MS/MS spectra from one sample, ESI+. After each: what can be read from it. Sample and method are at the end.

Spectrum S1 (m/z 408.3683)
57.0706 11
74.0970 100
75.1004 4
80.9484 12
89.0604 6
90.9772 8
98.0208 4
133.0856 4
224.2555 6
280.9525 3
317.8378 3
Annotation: Ion formula probably C22H50NO5+. This spectrum alone may not be enough to confirm it. tR 5.0 min.
Annotated peaks: 57.0706 = C4H9+

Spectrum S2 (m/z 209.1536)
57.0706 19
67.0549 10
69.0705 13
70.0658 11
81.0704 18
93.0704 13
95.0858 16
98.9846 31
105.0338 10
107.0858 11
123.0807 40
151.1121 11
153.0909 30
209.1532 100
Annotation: Neutral losses: C4H8 to 153.0909. Small ions: 151.1121 C10H15O+, 123.0807 C8H11O+, 107.0858 C8H11+, 95.0858 C7H11+, 93.0704 C7H9+, 81.0704 C6H9+, 69.0705 C5H9+, 67.0549 C5H7+. tR 5.0 min.

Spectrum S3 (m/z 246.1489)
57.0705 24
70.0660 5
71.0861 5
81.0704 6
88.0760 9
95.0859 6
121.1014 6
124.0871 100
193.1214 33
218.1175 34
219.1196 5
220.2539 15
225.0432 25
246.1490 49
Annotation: Neutral losses: C2H4 to 218.1175. Small ions: 124.0871 C6H10N3+, 121.1014 C9H13+, 95.0859 C7H11+, 88.0760 C4H10NO+, 81.0704 C6H9+, 71.0861 C5H11+. tR 5.1 min.

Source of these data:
Mass spectrometer: Q Exactive HF
Preparation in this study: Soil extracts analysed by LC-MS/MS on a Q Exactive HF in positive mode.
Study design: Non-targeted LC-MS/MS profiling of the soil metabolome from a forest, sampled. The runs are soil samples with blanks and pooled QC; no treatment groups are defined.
This injection: run type: pooled QC
Project: Tuebingen Forest Soil Meta-Metabolome
